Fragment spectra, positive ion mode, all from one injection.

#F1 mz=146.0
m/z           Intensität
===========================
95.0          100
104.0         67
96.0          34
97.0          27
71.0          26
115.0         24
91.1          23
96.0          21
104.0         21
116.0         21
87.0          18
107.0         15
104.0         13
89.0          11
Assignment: Likely inorganic or metal-containing ion. This scan alone may not settle the call. Elutes at 195 s.

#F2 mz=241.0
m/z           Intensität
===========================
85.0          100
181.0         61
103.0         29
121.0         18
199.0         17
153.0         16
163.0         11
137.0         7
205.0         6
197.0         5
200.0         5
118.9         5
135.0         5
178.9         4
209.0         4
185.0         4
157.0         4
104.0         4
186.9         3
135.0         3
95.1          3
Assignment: Likely inorganic or metal-containing ion. This scan alone may not settle the call. Elutes at 211 s.

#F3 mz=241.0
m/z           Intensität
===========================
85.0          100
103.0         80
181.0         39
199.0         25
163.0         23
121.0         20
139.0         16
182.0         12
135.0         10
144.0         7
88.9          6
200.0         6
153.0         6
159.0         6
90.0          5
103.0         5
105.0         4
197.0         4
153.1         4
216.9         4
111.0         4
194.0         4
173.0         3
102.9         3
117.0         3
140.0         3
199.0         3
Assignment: Likely inorganic or metal-containing ion. Elutes at 205 s.

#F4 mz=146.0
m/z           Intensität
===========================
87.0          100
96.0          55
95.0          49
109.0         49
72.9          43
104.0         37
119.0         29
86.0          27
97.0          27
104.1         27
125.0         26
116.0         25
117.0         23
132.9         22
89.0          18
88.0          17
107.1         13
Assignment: Likely inorganic or metal-containing ion. This scan alone may not settle the call. Elutes at 192 s.

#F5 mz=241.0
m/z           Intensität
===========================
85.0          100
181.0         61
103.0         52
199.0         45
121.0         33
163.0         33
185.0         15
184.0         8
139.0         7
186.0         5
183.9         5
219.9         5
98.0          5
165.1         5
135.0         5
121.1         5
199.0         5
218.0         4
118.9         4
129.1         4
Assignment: Likely inorganic or metal-containing ion. Elutes at 210 s.

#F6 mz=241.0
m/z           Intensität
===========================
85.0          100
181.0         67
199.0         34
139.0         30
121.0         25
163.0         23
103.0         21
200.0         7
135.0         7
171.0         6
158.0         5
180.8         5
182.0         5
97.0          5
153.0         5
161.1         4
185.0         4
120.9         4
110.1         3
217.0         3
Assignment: Likely inorganic or metal-containing ion. Elutes at 202 s.

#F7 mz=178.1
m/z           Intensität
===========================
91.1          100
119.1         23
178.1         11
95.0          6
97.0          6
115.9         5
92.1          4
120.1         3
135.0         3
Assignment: The ion is C11H16NO+. This scan alone may not settle the call. Elutes at 234 s.

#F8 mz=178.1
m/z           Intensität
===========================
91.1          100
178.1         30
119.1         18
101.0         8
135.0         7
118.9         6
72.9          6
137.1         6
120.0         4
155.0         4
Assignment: Tentative composition C11H16NO+. Elutes at 237 s.

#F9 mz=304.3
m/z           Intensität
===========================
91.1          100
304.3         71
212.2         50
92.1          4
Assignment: The ion is C21H38N+. This scan alone may not settle the call. Elutes at 221 s.

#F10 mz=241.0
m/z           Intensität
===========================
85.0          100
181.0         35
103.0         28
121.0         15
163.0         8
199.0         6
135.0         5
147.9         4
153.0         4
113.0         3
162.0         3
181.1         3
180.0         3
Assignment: Likely inorganic or metal-containing ion. Elutes at 209 s.

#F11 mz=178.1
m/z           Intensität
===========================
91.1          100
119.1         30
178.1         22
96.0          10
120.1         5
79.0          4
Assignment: The ion is C11H16NO+. This scan alone may not settle the call. Elutes at 238 s.
Candidates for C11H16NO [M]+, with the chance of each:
31% (2-formylphenyl)methyl-trimethylazanium, C[N+](C)(C)Cc1ccccc1C=O
20% (4-formylphenyl)methyl-trimethylazanium, C[N+](C)(C)Cc1ccc(C=O)cc1
4% trimethyl-(2-oxo-1-phenylethyl)azanium, C[N+](C)(C)C(C=O)c1ccccc1
4% trimethyl(phenacyl)azanium, C[N+](C)(C)CC(=O)c1ccccc1
41% something else

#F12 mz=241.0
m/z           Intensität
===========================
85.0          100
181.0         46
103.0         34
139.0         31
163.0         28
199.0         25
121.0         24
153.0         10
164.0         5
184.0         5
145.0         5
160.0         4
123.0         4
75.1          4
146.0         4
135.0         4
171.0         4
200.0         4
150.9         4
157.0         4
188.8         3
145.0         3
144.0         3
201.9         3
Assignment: Likely inorganic or metal-containing ion. Elutes at 200 s.

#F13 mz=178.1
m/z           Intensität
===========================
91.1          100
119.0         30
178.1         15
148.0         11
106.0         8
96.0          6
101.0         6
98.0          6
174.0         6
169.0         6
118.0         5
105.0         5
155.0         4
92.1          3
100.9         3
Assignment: Tentative composition C11H16NO+. Elutes at 216 s.

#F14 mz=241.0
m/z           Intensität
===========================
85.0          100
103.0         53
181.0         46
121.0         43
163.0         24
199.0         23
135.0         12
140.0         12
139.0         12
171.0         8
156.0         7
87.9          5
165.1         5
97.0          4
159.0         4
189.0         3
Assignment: Likely inorganic or metal-containing ion. Elutes at 198 s.

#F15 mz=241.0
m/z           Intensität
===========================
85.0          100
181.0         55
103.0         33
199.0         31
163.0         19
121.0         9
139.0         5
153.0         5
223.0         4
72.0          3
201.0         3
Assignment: Likely inorganic or metal-containing ion. Elutes at 199 s.

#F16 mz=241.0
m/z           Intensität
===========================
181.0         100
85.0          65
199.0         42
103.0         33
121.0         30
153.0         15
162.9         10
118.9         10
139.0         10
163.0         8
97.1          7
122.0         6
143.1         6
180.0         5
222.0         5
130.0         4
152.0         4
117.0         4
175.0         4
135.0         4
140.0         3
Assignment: Likely inorganic or metal-containing ion. Elutes at 203 s.

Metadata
MS platform: Maxis II HD Bruker q-TOF
Run type: blank
Project: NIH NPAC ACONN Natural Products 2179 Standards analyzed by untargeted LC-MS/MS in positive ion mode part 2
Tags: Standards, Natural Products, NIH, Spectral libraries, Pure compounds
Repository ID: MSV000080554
